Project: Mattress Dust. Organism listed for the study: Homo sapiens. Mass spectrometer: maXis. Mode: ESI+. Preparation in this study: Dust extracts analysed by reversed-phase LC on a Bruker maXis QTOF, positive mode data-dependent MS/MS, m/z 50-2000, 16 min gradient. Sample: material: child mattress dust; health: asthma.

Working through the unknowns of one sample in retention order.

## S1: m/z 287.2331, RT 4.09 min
strong (>30%): 184.169 [C11H22NO+]
medium (5-30%): 127.112 [C8H15O+] 185.172
ID: [M+H]+ of C15H30N2O3, probably carboxymethyl-dimethyl-[3-(octanoylamino)propyl]azanium, CCCCCCCC(=O)NCCC[N+](C)(C)CC(=O)[O-].
Chance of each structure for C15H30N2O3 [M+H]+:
82% carboxymethyl-dimethyl-[3-(octanoylamino)propyl]azanium, CCCCCCCC(=O)NCCC[N+](C)(C)CC(=O)[O-]
18% other

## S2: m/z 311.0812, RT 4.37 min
strong (>30%): 108.045 [C6H6NO+] 156.011 [C6H6NO2S+] 156.077 [C6H10N3O2+]
medium (5-30%): 92.051 127.051 [C5H7N2O2+] 141.052 154.060 [C6H8N3O2+] 155.068 157.080 173.058 218.023 [C6H8N3O4S+ (C6H7N lost)] 230.079 245.102 [C12H13N4O2+ (H2O2S lost)] 311.080 [C12H15N4O4S+ precursor]
ID: [M+H]+ of C12H14N4O4S, probably Sulfadimethoxine, COc1cc(NS(=O)(=O)c2ccc(N)cc2)nc(OC)n1.
Chance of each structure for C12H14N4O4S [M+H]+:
79% Sulfadimethoxine, COc1cc(NS(=O)(=O)c2ccc(N)cc2)nc(OC)n1
9% sulphamoprine, COc1cc(OC)nc(NS(=O)(=O)c2ccc(N)cc2)n1
5% Sulfadoxine, COc1ncnc(NS(=O)(=O)c2ccc(N)cc2)c1OC
7% other

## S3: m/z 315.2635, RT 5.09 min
strong (>30%): 212.200 [C13H26NO+]
medium (5-30%): 155.142 [C10H19O+] 213.204
ID: Tentatively 2-[3-(decanoylamino)propyl-dimethylazaniumyl]acetate, CCCCCCCCCC(=O)NCCC[N+](C)(C)CC(=O)[O-] (C17H34N2O3, [M+H]+).
Chance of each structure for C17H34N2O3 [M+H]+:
54% 2-[3-(decanoylamino)propyl-dimethylazaniumyl]acetate, CCCCCCCCCC(=O)NCCC[N+](C)(C)CC(=O)[O-]
46% other

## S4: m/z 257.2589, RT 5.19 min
strong (>30%): 212.200 [C13H26NO+ (C2H7N lost)]
medium (5-30%): 155.142 [C10H19O+] 213.204
weak (<5%): 156.144
ID: [M+H]+ of C15H32N2O, probably N-[3-(dimethylamino)propyl]decanamide, CCCCCCCCCC(=O)NCCCN(C)C.
Chance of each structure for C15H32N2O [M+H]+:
79% N-[3-(dimethylamino)propyl]decanamide, CCCCCCCCCC(=O)NCCCN(C)C
21% other

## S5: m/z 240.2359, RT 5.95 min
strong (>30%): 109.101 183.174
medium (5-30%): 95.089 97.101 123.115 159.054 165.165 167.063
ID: Small ions: 165.165 C12H21+. No confident formula. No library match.

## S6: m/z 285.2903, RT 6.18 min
strong (>30%): 240.231 [C15H30NO+ (C2H7N lost)]
medium (5-30%): 183.173 [C12H23O+] 214.251 [C14H32N+ (C3H5NO lost)] 241.234 285.289 [C17H37N2O+ precursor]
ID: Likely N-[3-(Dimethylamino)propyl]dodecanamide, CCCCCCCCCCCC(=O)NCCCN(C)C or a close isomer (C17H36N2O, [M+H]+). Class: Fatty Acyls.
Chance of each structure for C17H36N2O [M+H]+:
89% N-[3-(Dimethylamino)propyl]dodecanamide, CCCCCCCCCCCC(=O)NCCCN(C)C
11% other

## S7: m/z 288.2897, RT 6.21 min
strong (>30%): 288.288 [C17H38NO2+ precursor]
medium (5-30%): 102.089 120.102 [C5H14NO2+] 214.252 [C14H32N+ (C3H6O2 lost)] 241.234
weak (<5%): 118.084 [C5H12NO2+] 135.043 215.254 240.228
ID: [M]+ of C17H38NO2; a weak lead is 2,3-dihydroxypropyl-dodecyl-dimethylazanium, CCCCCCCCCCCC[N+](C)(C)CC(O)CO or something close to it.
Chance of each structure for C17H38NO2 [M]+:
64% 2,3-dihydroxypropyl-dodecyl-dimethylazanium, CCCCCCCCCCCC[N+](C)(C)CC(O)CO
36% other

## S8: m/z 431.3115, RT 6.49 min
strong (>30%): 254.246 [C16H32NO+] 298.273 [C18H36NO2+]
medium (5-30%): 133.066 [C9H9O+] 255.249 299.279
ID: [M+H]+ of C22H42N2O6; a weak lead is CCCCCCCCCCCCCC(=O)N(CCO)CCN(CC(=O)O)CC(=O)O or something close to it. This scan alone may not settle the call.
Chance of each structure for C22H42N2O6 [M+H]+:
62% CCCCCCCCCCCCCC(=O)N(CCO)CCN(CC(=O)O)CC(=O)O
38% other

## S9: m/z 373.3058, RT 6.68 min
strong (>30%): 254.246 [C16H32NO+]
medium (5-30%): 255.249 268.265 [C17H34NO+] 298.276 [C18H36NO2+ (C2H5NO2 lost)]
ID: Likely CCCCCCCCCCCCCC(=O)NCCN(CCO)CC(=O)O or a close isomer (C20H40N2O4, [M+H]+).
Chance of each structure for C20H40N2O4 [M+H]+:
80% CCCCCCCCCCCCCC(=O)NCCN(CCO)CC(=O)O
20% other

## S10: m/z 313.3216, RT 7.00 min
strong (>30%): 268.262 [C17H34NO+ (C2H7N lost)]
medium (5-30%): 131.048 141.070 169.065 197.058 269.264 313.319 [C19H41N2O+ precursor]
weak (<5%): 227.068
ID: Likely N-[3-(dimethylamino)propyl]tetradecanamide, CCCCCCCCCCCCCC(=O)NCCCN(C)C or a close isomer (C19H40N2O, [M+H]+).
Chance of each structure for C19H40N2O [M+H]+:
78% N-[3-(dimethylamino)propyl]tetradecanamide, CCCCCCCCCCCCCC(=O)NCCCN(C)C
22% other

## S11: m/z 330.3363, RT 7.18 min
strong (>30%): 330.335 [C20H44NO2+ precursor]
medium (5-30%): 134.116 [C6H16NO2+] 242.283 [C16H36N+ (C4H8O2 lost)]
ID: Composition C20H44NO2+; not identified further.

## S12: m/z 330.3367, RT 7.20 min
strong (>30%): 330.335 [C20H44NO2+ precursor]
medium (5-30%): 240.267 [C16H34N+ (C4H10O2 lost)] 242.282 [C16H36N+ (C4H8O2 lost)] 328.319
weak (<5%): 132.102 [C6H14NO2+] 134.117 [C6H16NO2+]
ID: Likely formula C20H43NO2 ([M+H]+, ion C20H44NO2+).
Chance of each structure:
6% 2-(2-hydroxyethoxy)ethyl-dimethyl-tetradecylazanium, CCCCCCCCCCCCCC[N+](C)(C)CCOCCO as [M]+
4% 2-[ethyl(tetradecyl)amino]-2-methylpropane-1,3-diol, CCCCCCCCCCCCCCN(CC)C(C)(CO)CO as [M+H]+
90% other

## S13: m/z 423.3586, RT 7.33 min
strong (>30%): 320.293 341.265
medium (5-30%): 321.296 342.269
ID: Composition C25H47N2O3+; not identified further. Much of the strong signal is not assigned to this ion.

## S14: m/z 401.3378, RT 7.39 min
strong (>30%): 282.278 [C18H36NO+]
medium (5-30%): 151.097 [C6H15O4+] 283.281
ID: [M+H]+ of C22H44N2O4; a weak lead is CCCCCCCCCCCCCCCC(=O)NCCN(CCO)CC(=O)O or something close to it. Class: Carboxylic acids and derivatives.
Chance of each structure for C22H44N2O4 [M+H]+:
62% CCCCCCCCCCCCCCCC(=O)NCCN(CCO)CC(=O)O
38% other

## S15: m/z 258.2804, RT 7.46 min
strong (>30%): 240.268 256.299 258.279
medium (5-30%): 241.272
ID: Likely formula C16H35NO ([M+H]+, ion C16H36NO+).

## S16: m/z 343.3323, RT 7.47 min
strong (>30%): 255.231 [C16H31O2+ (C4H12N2 lost)] 282.278 [C18H36NO+ (C2H7NO lost)]
medium (5-30%): 256.234 283.280 326.302 [C20H40NO2+ (NH3 lost)]
ID: Likely formula C20H42N2O2 ([M+H]+, ion C20H43N2O2+).
Chance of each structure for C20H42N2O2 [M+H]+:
30% N-[2-(2-hydroxyethylamino)ethyl]hexadecanamide, CCCCCCCCCCCCCCCC(=O)NCCNCCO
9% CCCCCCCCCCCCCCCC(=O)N(CCN)CCO (in silico)
61% other

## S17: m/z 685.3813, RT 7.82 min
strong (>30%): 605.421 [C30H62NaO10+ (SO3 lost)] 606.424
medium (5-30%): 607.429
ID: Likely formula C30H62O13S ([M+Na]+, ion C30H62NaO13S+).
Chance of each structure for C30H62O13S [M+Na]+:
48% CCCCCCCCCCCCOCCOCCOCCOCCOCCOCCOCCOCCOCCOS(=O)(=O)O
52% other

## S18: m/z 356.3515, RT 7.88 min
strong (>30%): 356.350 [C22H46NO2+ precursor]
medium (5-30%): 106.086 [C4H12NO2+] 149.023 247.058 269.246 [C17H33O2+ (C5H13N lost)] 338.339 [C22H44NO+ (H2O lost)] 339.344
weak (<5%): 102.091 [C5H12NO+] 150.024 296.295 [C19H38NO+ (C3H8O lost)] 312.325 [C20H42NO+ (C2H4O lost)]
ID: Tentative composition C22H46NO2+.
Chance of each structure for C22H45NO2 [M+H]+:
40% n-oleyldiethanolamine, CCCCCCCCC=CCCCCCCCCN(CCO)CCO
60% other

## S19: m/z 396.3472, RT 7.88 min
strong (>30%): 307.261 [C20H35O2+ (C4H11NO lost)]
medium (5-30%): 95.089 109.101 [C8H13+] 296.291 308.265 396.346 [C24H46NO3+ precursor]
weak (<5%): 121.097 149.135
ID: Tentative composition C24H46NO3+.
Chance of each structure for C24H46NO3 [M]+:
16% CCCCCC=CCC=CCCCCCCCC(=O)OCC[N+](C)(C)CCO (in silico)
84% other

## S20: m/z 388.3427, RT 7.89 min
strong (>30%): 132.102 [C6H14NO2+] 283.261 [C18H35O2+]
medium (5-30%): 114.093 [C6H12NO+] 150.111 [C6H16NO3+] 255.229 [C16H31O2+] 284.264 388.341 [C22H46NO4+ precursor]
weak (<5%): 133.104
ID: Likely 2-[bis(2-hydroxyethyl)amino]ethyl hexadecanoate, CCCCCCCCCCCCCCCC(=O)OCCN(CCO)CCO or a close isomer (C22H45NO4, [M+H]+).
Chance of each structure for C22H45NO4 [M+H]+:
71% 2-[bis(2-hydroxyethyl)amino]ethyl hexadecanoate, CCCCCCCCCCCCCCCC(=O)OCCN(CCO)CCO
29% other

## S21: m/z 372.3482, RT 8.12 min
strong (>30%): 283.264 [C18H35O2+ (C4H11NO lost)]
medium (5-30%): 284.267 310.310 [C20H40NO+ (C2H6O2 lost)] 311.312 372.347 [C22H46NO3+ precursor]
ID: Likely formula C22H45NO3 ([M+H]+, ion C22H46NO3+).
Chance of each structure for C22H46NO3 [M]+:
11% 2-hexadecanoyloxyethyl-(2-hydroxyethyl)-dimethylazanium, CCCCCCCCCCCCCCCC(=O)OCC[N+](C)(C)CCO
89% other

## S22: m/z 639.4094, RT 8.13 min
strong (>30%): 639.409 [C33H60NaO10+ precursor]
weak (<5%): 177.114 199.094 [C8H16NaO4+] 553.296 [C27H46NaO10+ (C6H14 lost)]
ID: [M+Na]+ of C33H60O10; a weak lead is Nonoxynol-9, CCCCCCCCCc1ccc(OCCOCCOCCOCCOCCOCCOCCOCCOCCO)cc1 or something close to it.
Chance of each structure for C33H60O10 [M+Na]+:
48% Nonoxynol-9, CCCCCCCCCc1ccc(OCCOCCOCCOCCOCCOCCOCCOCCOCCO)cc1
52% other

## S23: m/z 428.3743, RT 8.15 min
strong (>30%): 309.279 [C20H37O2+]
medium (5-30%): 310.283 428.374 [C25H50NO4+ precursor]
ID: [M]+ of C25H50NO4; a weak lead is CCCCCCCCC=CCCCCCCCC(=O)OCC[N+](C)(CCO)CCO or something close to it.
Chance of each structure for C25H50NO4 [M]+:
59% CCCCCCCCC=CCCCCCCCC(=O)OCC[N+](C)(CCO)CCO
41% other

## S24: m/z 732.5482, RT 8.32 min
strong (>30%): 133.086 177.112 257.246 [C16H33O2+] 715.515 [C36H75O13+ (NH3 lost)] 732.545 [C36H78NO13+ precursor]
medium (5-30%): 117.090 [C6H13O2+] 161.118 [C8H17O3+] 169.195 [C12H25+] 175.097 [C8H15O4+] 178.115 213.220 [C14H29O+] 221.138 [C10H21O5+] 265.166 [C12H25O6+] 301.273 [C18H37O3+] 309.192 [C14H29O7+] 377.238 547.329 [C24H51O13+] 716.522 [C35H74NO13+ (CH4 lost)]
ID: Likely CCCCCCCCCCCCOCCOCCOCCOCCOCCOCCOCCOCCOCCOCCOCCOCCO or a close isomer (C36H74O13, [M+NH4]+).
Chance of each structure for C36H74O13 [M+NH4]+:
74% CCCCCCCCCCCCOCCOCCOCCOCCOCCOCCOCCOCCOCCOCCOCCOCCO
26% other

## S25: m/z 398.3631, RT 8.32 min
strong (>30%): 309.279 [C20H37O2+ (C4H11NO lost)]
medium (5-30%): 310.282 398.361 [C24H48NO3+ precursor]
ID: [M]+ of C24H48NO3; a weak lead is CCCCCCCCC=CCCCCCCCC(=O)OCC[N+](C)(C)CCO or something close to it. Class: Fatty Acyls.
Chance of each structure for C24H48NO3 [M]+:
58% CCCCCCCCC=CCCCCCCCC(=O)OCC[N+](C)(C)CCO
42% other
